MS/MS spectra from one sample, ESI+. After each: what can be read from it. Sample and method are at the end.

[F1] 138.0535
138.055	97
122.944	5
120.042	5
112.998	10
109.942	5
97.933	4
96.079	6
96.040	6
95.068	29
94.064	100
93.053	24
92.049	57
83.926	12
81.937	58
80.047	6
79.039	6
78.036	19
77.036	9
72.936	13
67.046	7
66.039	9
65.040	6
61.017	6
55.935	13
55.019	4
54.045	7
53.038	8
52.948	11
Ion formula C7H8NO2+; adduct and structure open. Retention time: 0.1 min.

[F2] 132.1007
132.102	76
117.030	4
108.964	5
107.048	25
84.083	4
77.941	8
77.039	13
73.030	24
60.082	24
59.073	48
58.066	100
Ion formula C6H14NO2+; adduct and structure open. This scan alone may not settle the call. Retention time: 0.2 min.
Possible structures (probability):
- Beta-alanine betaine, C[N+](C)(C)CCC(=O)[O-] as [M+H]+, p=0.30
- (2-hydroxy-3-oxopropyl)-trimethylazanium, C[N+](C)(C)CC(O)C=O as [M]+, p=0.03
- not listed, p=0.67
Fragment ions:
- m/z 132.102 precursor
- m/z 60.082 C3H10N+ loss of C3H4O2
- m/z 58.066 C3H8N+ loss of C3H6O2

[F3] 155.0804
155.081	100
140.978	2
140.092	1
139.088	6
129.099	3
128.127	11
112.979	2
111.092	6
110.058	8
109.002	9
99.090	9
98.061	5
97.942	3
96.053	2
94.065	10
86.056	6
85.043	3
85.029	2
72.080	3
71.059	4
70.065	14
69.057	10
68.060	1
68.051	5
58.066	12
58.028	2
Likely formula C7H10N2O2 ([M+H]+, ion C7H11N2O2+). Retention time: 0.5 min.
Possible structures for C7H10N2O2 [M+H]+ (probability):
- 1,4,5,6,7,8-hexahydro-[1,2]oxazolo[3,4-c]azepin-3-one, O=c1o[nH]c2c1CCCNC2, p=0.21
- 6,6-dimethyl-4,5-dihydro-1H-pyrrolo[3,4-c][1,2]oxazol-3-one, CC1(C)NCc2c1[nH]oc2=O, p=0.06
- 1,4,5,6,7,8-hexahydro-[1,2]oxazolo[4,3-c]azepin-3-one, O=c1o[nH]c2c1CNCCC2, p=0.05
- Cyclo-prolylglycine, O=C1NCC(=O)N2CCCC12, p=0.05
- not listed, p=0.63
Fragment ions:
- m/z 155.081 precursor
- m/z 111.092 C6H11N2+ loss of CO2
- m/z 99.090 C5H11N2+ loss of C2O2
- m/z 98.061 C5H8NO+ loss of C2H3NO
- m/z 94.065 C6H8N+ loss of CH3NO2
- m/z 85.029 C4H5O2+ loss of C3H6N2
- m/z 72.080 C4H10N+ loss of C3HNO2
- m/z 71.059 C3H7N2+ loss of C4H4O2
- m/z 70.065 C4H8N+ loss of C3H3NO2
- m/z 68.051 C4H6N+ loss of C3H5NO2
- m/z 58.066 C3H8N+ loss of C4H3NO2
- m/z 58.028 C2H4NO+ loss of C5H7NO

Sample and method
Source: Antarctic bacteria
Instrument: Agilent QTOF
Treatment: sodium nitroprusside (SNP)
Dataset: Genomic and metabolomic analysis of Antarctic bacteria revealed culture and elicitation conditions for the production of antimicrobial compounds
